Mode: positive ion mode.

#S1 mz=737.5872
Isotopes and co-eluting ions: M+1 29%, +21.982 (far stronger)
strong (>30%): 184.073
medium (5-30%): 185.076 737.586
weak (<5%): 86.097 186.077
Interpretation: Tentatively the lipid PC O-32:0;O (C40H82NO8P, [M+H]+). What was isolated is the M+1 isotope of that ion. Observed at 578 s. Collision energy 25.

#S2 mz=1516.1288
strong (>30%): 184.073 [C5H15NO4P+]
medium (5-30%): 758.567
weak (<5%): 86.097 1516.129 [C84H161N2O16P2+ (precursor)]
Interpretation: Lipid PC 34:2 (C42H80NO8P, [2M+H]+); chains and positions are not fixed. This ion alone may not settle the call. Observed at 579 s. Collision energy 25.

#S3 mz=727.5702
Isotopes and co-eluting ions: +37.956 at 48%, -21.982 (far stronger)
strong (>30%): 544.505 [C34H67NNaO2+] 668.497 727.570 [C39H81N2NaO6P+ (precursor)]
medium (5-30%): 86.097 [C5H12N+] 146.981 [C2H5NaO4P+] 522.523
Interpretation: Ion formula C39H81N2NaO6P+; adduct and structure open. Observed at 579 s. Collision energy 25.

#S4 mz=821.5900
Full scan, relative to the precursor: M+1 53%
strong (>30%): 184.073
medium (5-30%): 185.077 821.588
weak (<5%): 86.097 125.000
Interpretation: Tentative composition C47H83NO8P+. Observed at 580 s. Collision energy 25.

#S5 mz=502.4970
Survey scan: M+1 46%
strong (>30%): 264.268 [C18H34N+]
medium (5-30%): 502.497 [C34H64NO+ (precursor)]
Interpretation: Tentative composition C34H64NO+. Observed at 580 s. Collision energy 25.

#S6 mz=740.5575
strong (>30%): 184.073 [C5H15NO4P+] 313.273 [C19H37O3+] 599.502 [C39H67O4+]
medium (5-30%): 81.070 [C6H9+] 95.086 [C7H11+] 203.179 [C15H23+]
weak (<5%): 91.054 105.070 109.101 119.085 [C9H11+] 133.101 [C10H13+] 239.236 330.279 [C22H36NO+] 740.559 [C42H79NO7P+ (precursor)]
Interpretation: Tentative composition C42H79NO7P+. The spectrum may be mixed. Observed at 583 s. Collision energy 25.

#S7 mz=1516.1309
strong (>30%): 184.073 [C5H15NO4P+]
medium (5-30%): 758.568
weak (<5%): 86.097 198.089 732.552 784.583 1516.129 [C84H161N2O16P2+ (precursor)]
Interpretation: Tentatively the lipid PC 34:2 (C42H80NO8P, [2M+H]+). This ion alone may not settle the call. Observed at 585 s. Collision energy 25.

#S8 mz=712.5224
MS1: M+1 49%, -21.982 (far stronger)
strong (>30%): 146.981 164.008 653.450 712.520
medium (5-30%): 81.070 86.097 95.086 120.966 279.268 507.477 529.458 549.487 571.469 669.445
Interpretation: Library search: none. Formula candidates: C38H76NNaO7P+ 0.43. Precursor loses C3H9N to 653.450. Low-mass fragments fit 95.086 C7H11+, 86.097 C5H12N+, 81.070 C6H9+. Observed at 587 s. Collision energy 25.

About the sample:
Organism or sample type: Homo sapiens
MS platform: ABI Sciex 6600 TripleTOF
Study design: Untargeted metabolomics of wild-type and circLARP2-deficient (CRISPR knockout) PLC hepatocellular carcinoma cells. The study asks how loss of this circular RNA changes cellular metabolism and lipid content.
Genotype: wild type
Material: Cultured cells
Strain: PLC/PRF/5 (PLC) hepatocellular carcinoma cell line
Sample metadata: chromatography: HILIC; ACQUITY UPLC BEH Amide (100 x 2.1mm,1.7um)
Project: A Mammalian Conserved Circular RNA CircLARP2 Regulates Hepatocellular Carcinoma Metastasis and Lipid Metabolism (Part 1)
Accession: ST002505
